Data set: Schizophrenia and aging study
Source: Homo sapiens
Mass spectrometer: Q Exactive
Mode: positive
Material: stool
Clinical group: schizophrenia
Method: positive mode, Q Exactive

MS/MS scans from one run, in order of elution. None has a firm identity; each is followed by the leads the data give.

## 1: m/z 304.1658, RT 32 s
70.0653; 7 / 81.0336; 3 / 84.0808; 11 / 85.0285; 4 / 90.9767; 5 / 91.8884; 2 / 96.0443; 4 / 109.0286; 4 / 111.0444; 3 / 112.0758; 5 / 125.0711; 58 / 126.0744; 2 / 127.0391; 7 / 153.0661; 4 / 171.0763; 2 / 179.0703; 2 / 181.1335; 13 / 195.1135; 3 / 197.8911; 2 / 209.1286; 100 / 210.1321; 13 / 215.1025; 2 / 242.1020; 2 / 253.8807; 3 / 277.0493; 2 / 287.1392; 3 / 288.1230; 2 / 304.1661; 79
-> Ion formula probably C16H22N3O3+.
Assigned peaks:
- m/z 70.0653 C4H8N+
- m/z 84.0808 C5H10N+
- m/z 109.0286 C6H5O2+
- m/z 112.0758 C6H10NO+
- m/z 125.0711 C6H9N2O+
- m/z 127.0391 C6H7O3+
- m/z 181.1335 C10H17N2O+
- m/z 209.1286 C11H17N2O2+ (C5H5NO lost)
- m/z 304.1661 C16H22N3O3+ precursor

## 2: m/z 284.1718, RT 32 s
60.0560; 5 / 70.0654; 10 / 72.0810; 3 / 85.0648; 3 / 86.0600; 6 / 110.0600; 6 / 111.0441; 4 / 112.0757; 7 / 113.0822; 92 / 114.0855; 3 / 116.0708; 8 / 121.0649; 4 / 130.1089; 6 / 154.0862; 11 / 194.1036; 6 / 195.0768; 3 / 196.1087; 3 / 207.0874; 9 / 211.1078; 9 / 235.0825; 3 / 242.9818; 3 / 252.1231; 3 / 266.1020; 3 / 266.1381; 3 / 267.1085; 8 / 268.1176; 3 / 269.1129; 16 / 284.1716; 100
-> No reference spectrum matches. Tentative formulas, best first: C12H22N5O3+ (score 0.66, explains 79%). Top candidate: [M+H]+ of C12H21N5O3. If C12H22N5O3+: peaks explained: 211.1078 C10H15N2O3+, 207.0874 C9H11N4O2+, 194.1036 C8H12N5O+, 154.0862 C8H12NO2+, 116.0708 C5H10NO2+, 113.0822 C4H9N4+, 112.0757 C6H10NO+, 111.0441 C6H7O2+, 110.0600 C6H8NO+, 86.0600 C4H8NO+, 70.0654 C4H8N+.

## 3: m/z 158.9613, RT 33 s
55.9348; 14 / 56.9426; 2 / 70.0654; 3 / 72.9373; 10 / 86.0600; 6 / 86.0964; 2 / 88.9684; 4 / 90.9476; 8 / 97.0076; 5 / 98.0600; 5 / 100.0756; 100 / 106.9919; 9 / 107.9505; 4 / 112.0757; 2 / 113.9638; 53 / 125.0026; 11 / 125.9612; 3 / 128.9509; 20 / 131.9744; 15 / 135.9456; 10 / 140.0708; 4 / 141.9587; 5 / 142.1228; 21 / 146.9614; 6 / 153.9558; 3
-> Reads as inorganic or metal-containing ion.

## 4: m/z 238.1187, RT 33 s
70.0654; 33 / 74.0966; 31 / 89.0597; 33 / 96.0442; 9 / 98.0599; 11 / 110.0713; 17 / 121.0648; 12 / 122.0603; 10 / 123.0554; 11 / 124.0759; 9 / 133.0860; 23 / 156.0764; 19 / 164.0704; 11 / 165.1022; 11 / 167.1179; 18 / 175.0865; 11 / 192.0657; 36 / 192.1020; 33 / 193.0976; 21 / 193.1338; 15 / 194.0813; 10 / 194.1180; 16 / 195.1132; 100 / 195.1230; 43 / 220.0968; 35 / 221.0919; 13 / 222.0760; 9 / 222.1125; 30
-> Ion formula probably C11H16N3O3+.
Assigned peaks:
- m/z 70.0654 C4H8N+
- m/z 74.0966 C4H12N+
- m/z 96.0442 C5H6NO+
- m/z 98.0599 C5H8NO+
- m/z 110.0713 C5H8N3+
- m/z 121.0648 C8H9O+
- m/z 122.0603 C7H8NO+
- m/z 123.0554 C6H7N2O+
- m/z 124.0759 C7H10NO+
- m/z 156.0764 C6H10N3O2+ (C5H6O lost)
- m/z 164.0704 C9H10NO2+ (C2H6N2O lost)
- m/z 165.1022 C9H13N2O+ (C2H3NO2 lost)
- m/z 167.1179 C9H15N2O+ (C2HNO2 lost)
- m/z 175.0865 C10H11N2O+ (CH5NO2 lost)
- m/z 192.0657 C10H10NO3+ (CH6N2 lost)
- m/z 193.0976 C10H13N2O2+ (CH3NO lost)
- m/z 194.0813 C10H12NO3+ (CH4N2 lost)
- m/z 195.1132 C10H15N2O2+ (HNCO lost)
- m/z 221.0919 C11H13N2O3+ (NH3 lost)

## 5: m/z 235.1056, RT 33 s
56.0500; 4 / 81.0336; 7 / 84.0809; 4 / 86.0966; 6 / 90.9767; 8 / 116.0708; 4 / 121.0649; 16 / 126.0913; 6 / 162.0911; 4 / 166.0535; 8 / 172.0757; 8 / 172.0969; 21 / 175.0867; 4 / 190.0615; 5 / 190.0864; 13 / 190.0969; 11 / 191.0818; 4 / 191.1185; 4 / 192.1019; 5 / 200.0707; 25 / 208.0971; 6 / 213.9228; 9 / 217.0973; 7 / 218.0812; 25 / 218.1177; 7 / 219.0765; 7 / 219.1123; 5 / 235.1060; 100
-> The ion is C10H16N2NaO3+. This ion alone may not settle the call.

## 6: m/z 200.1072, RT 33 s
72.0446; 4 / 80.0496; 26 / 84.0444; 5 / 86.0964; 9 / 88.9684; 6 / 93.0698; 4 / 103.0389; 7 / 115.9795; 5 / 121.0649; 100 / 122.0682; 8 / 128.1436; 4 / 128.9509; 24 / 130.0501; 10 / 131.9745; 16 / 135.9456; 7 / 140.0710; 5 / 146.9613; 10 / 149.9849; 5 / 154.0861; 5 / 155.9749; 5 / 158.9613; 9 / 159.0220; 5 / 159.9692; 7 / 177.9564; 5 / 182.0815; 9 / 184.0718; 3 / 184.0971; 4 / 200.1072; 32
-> Ion formula probably C13H14NO+. The call may need more than this one scan.
Chance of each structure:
- 4-(2-pyridin-1-ium-1-ylethyl)phenolate, [O-]c1ccc(CC[n+]2ccccc2)cc1 as [M]+, p=35%
- 2-(2-pyridin-1-ium-1-ylethyl)phenol, Oc1ccccc1CC[n+]1ccccc1 as [M]+, p=5%
- none of these, p=60%
Assigned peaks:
- m/z 80.0496 C5H6N+
- m/z 84.0444 C4H6NO+
- m/z 121.0649 C8H9O+ (C5H5N lost)
- m/z 200.1072 C13H14NO+ precursor

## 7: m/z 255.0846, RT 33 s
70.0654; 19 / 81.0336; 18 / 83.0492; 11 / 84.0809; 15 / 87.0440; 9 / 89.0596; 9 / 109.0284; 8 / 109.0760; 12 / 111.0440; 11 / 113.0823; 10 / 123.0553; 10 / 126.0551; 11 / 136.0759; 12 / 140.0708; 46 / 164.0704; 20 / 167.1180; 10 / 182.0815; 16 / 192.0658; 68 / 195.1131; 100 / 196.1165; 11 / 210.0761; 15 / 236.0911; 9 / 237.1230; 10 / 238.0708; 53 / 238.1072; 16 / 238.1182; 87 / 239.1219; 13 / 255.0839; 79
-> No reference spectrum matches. No formula scored well. Small ions: 136.0759 C8H10NO+, 126.0551 C6H8NO2+, 123.0553 C6H7N2O+, 113.0823 C4H9N4+, 111.0440 C6H7O2+, 109.0760 C6H9N2+, 109.0284 C6H5O2+, 89.0596 C4H9O2+, 87.0440 C4H7O2+, 84.0809 C5H10N+, 83.0492 C5H7O+, 81.0336 C5H5O+, 70.0654 C4H8N+. Often a marker: 84.0809 (lysine or pipecolate immonium), 70.0654 (proline immonium); isomers are possible.

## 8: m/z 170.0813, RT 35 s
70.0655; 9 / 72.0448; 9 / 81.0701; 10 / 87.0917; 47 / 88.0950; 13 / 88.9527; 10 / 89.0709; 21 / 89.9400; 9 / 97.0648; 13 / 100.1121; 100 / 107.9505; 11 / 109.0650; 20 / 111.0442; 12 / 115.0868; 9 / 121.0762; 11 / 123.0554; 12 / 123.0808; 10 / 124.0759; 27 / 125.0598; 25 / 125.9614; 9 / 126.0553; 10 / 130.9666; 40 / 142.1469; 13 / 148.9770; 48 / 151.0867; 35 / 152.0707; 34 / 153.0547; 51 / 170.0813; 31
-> Ion formula probably C8H12NO3+. Possibly formed in the source. Some main peaks are unassigned, so the spectrum may be mixed.

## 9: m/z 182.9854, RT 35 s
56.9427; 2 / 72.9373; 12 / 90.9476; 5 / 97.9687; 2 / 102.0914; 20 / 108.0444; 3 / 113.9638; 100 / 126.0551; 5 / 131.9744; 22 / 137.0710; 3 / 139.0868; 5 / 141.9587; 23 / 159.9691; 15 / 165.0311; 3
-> Reads as inorganic or metal-containing ion.

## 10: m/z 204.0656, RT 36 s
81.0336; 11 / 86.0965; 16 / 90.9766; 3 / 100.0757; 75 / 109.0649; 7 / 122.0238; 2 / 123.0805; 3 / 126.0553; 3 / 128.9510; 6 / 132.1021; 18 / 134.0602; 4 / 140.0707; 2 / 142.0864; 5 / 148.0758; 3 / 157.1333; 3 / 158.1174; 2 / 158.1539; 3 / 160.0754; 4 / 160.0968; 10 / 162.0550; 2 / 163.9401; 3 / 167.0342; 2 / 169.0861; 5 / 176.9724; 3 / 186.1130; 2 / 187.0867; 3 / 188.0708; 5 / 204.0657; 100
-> Ion formula probably C11H10NO3+. The call may need more than this one scan.

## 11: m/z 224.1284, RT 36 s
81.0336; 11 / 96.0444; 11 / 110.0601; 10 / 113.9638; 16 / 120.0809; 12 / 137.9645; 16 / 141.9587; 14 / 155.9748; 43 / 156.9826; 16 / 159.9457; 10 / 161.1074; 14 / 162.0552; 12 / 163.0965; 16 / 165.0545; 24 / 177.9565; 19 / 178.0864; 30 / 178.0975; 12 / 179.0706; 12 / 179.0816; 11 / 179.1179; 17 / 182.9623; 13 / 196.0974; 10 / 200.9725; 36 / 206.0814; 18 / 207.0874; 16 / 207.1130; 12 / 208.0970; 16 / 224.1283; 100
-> The ion is C12H18NO3+. A better scan would help confirm this.

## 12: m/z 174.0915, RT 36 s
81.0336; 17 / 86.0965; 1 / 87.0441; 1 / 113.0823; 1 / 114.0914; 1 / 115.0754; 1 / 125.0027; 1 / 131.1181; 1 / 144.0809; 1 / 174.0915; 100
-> Ion formula probably C11H12NO+.
Assigned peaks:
- m/z 81.0336 C5H5O+ (C6H7N lost)
- m/z 144.0809 C10H10N+ (CH2O lost)
- m/z 174.0915 C11H12NO+ precursor

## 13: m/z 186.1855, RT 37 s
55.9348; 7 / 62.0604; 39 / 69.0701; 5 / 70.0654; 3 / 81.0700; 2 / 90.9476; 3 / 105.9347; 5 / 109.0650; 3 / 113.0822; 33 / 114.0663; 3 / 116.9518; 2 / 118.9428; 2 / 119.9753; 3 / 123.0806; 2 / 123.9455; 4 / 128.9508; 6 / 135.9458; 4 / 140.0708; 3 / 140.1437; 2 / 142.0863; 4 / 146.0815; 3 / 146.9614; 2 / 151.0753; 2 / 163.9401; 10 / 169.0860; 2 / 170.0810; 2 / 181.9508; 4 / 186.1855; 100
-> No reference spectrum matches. No formula scored well. Small ions: 140.1437 C9H18N+, 70.0654 C4H8N+, 69.0701 C5H9+, 62.0604 C2H8NO+.

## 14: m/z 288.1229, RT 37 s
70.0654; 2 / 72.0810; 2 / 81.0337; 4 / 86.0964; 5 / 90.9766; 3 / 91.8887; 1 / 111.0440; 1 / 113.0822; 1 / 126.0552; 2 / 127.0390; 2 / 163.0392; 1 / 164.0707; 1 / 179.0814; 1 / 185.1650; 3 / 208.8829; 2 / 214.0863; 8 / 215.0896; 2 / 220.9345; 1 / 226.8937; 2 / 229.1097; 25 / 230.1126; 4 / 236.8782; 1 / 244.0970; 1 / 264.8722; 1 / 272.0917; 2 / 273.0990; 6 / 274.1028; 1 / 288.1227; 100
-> Ion formula probably C16H18NO4+.
Assigned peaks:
- m/z 70.0654 C4H8N+
- m/z 72.0810 C4H10N+
- m/z 81.0337 C5H5O+
- m/z 86.0964 C5H12N+
- m/z 111.0440 C6H7O2+
- m/z 126.0552 C6H8NO2+
- m/z 127.0390 C6H7O3+
- m/z 163.0392 C9H7O3+
- m/z 214.0863 C13H12NO2+ (C3H6O2 lost)
- m/z 229.1097 C14H15NO2+•
- m/z 244.0970 C14H14NO3+ (C2H4O lost)
- m/z 272.0917 C15H14NO4+ (CH4 lost)
- m/z 273.0990 C15H15NO4+•
- m/z 288.1227 C16H18NO4+ precursor

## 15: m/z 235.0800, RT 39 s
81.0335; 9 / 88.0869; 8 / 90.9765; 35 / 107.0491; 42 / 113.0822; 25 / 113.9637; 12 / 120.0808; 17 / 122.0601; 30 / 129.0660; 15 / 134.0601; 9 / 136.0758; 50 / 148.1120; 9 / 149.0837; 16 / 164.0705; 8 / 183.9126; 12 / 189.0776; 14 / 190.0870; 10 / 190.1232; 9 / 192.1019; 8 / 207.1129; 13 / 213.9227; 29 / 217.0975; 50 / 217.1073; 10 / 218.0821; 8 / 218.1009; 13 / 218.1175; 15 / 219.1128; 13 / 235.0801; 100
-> The ion is C8H12N4NaO3+. This ion alone may not settle the call.

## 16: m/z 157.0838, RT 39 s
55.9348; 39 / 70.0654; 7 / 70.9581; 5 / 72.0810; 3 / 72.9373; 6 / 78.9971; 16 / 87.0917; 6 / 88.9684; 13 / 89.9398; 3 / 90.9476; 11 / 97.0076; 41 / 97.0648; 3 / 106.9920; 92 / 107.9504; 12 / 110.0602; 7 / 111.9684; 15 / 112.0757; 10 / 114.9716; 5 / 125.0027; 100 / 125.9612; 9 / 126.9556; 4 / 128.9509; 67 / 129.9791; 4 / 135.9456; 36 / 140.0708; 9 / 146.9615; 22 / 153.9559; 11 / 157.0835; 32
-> Ion formula probably C6H14NaO3+. The call may need more than this one scan. Some main peaks are unassigned, so the spectrum may be mixed.

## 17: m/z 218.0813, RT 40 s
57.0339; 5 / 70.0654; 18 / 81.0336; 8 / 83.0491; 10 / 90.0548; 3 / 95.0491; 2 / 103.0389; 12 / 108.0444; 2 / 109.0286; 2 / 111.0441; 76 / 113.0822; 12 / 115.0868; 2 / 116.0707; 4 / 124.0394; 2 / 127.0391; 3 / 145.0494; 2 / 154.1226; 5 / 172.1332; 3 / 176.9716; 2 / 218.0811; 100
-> Ion formula probably C12H12NO3+.
Assigned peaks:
- m/z 57.0339 C3H5O+
- m/z 70.0654 C4H8N+
- m/z 81.0336 C5H5O+
- m/z 83.0491 C5H7O+
- m/z 103.0389 C4H7O3+
- m/z 111.0441 C6H7O2+
- m/z 127.0391 C6H7O3+ (C6H5N lost)
- m/z 218.0811 C12H12NO3+ precursor

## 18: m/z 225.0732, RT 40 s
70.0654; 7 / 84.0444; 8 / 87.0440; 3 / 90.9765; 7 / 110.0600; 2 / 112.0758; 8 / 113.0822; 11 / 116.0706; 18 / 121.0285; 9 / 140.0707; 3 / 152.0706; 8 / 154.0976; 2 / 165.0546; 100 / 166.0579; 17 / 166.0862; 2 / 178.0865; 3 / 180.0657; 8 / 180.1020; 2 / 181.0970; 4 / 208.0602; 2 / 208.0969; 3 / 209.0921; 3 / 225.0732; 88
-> Ion formula probably C9H14NaO5+. This ion alone may not settle the call.
Assigned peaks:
- m/z 121.0285 C7H5O2+
- m/z 165.0546 C9H9O3+ (H5NaO2 lost)
- m/z 225.0732 C9H14NaO5+ precursor

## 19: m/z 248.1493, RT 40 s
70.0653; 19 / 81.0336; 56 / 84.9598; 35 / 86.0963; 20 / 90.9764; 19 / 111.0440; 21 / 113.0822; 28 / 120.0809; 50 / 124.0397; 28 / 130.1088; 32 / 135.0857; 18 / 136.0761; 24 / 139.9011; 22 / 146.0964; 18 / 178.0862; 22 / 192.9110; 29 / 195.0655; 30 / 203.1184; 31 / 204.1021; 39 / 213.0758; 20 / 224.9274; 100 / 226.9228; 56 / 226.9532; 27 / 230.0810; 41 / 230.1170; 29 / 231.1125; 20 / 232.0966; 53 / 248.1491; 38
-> The ion is C11H22NO5+. A better scan would help confirm this.
